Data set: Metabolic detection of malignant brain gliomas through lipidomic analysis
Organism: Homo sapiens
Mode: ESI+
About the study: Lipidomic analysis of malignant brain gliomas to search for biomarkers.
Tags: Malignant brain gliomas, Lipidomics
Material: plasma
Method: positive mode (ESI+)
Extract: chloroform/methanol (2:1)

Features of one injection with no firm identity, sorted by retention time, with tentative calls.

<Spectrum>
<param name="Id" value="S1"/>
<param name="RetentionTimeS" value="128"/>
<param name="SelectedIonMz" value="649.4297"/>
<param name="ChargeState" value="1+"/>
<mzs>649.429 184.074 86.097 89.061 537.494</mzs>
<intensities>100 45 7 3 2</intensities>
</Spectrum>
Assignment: Fragments with one fitting formula: 89.061 C4H9O2+, 86.097 C5H12N+.

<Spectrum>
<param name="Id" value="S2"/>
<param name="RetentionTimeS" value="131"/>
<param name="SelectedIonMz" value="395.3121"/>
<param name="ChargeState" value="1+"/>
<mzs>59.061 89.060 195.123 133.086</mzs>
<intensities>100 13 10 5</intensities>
<ann>"C2H7N2+" "C4H9O2+" "C8H19O5+" "C6H13O3+"</ann>
</Spectrum>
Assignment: Best ion formula, uncertain: C19H43N2O6+. Another ion of the same compound would help confirm this.

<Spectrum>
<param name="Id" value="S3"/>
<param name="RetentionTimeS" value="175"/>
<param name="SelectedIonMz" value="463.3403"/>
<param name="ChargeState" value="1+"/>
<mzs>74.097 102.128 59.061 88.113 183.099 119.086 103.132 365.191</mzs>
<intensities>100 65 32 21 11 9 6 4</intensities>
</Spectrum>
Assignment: Fragments with one fitting formula: 119.086 C9H11+, 102.128 C6H16N+, 88.113 C5H14N+, 74.097 C4H12N+, 59.061 C2H7N2+. Tentative formulas, best first: C24H43N6O3+ 0.13.

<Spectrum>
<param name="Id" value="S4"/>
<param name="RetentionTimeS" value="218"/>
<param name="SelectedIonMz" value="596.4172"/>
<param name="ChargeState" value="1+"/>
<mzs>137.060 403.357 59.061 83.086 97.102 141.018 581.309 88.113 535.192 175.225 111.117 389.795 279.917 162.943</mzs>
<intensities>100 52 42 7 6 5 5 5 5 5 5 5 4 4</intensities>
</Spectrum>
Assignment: Fragments with one fitting formula: 97.102 C7H13+, 83.086 C6H11+, 59.061 C2H7N2+.

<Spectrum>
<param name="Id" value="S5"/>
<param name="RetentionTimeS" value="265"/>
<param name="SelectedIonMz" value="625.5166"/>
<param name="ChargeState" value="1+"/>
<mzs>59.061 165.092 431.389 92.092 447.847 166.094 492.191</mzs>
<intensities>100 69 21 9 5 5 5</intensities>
<ann>"C2H7N2+" "C10H13O2+" "" "" "" "" ""</ann>
</Spectrum>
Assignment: Best ion formula, uncertain: C36H69N2O6+. Another ion of the same compound would help confirm this.

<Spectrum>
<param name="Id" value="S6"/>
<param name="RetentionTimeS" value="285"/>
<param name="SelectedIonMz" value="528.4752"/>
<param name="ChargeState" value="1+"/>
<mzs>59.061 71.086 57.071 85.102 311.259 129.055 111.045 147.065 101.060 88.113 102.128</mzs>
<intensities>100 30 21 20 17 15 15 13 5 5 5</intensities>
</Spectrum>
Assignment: Fragments with one fitting formula: 129.055 C6H9O3+, 111.045 C6H7O2+, 101.060 C5H9O2+, 85.102 C6H13+, 71.086 C5H11+, 59.061 C2H7N2+, 57.071 C4H9+.

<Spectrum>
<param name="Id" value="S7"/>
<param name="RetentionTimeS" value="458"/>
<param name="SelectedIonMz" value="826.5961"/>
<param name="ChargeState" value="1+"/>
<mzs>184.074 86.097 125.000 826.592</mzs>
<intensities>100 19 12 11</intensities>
<ann>"C5H15NO4P+" "C5H12N+" "C2H6O4P+" "precursor"</ann>
</Spectrum>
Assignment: Likely formula C46H84NO9P ([M+H]+, ion C46H85NO9P+).

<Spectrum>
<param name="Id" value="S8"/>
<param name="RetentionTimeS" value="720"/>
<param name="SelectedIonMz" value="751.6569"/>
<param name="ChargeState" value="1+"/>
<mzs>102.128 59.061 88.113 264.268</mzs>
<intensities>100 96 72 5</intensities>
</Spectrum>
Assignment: Tentative formulas, best first: C45H87N2O6+ 0.56. If C45H87N2O6+: fragments: 102.128 C6H16N+, 88.113 C5H14N+, 59.061 C2H7N2+.
